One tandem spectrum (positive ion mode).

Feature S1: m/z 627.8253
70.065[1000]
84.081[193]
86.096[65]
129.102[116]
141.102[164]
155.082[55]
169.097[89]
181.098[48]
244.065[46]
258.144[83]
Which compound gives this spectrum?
Fragments with one fitting formula: 169.097 C8H13N2O2+, 155.082 C7H11N2O2+, 141.102 C7H13N2O+, 129.102 C6H13N2O+, 86.096 C5H12N+, 84.081 C5H10N+, 70.065 C4H8N+. No confident formula. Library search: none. Retention time: 206 s.

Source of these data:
Source: Mus musculus
Instrument: Q Exactive
Material: jejunum
Extract: 70% methanol
Genotype: wild type
Data set: BAAT knockout mouse metabolome
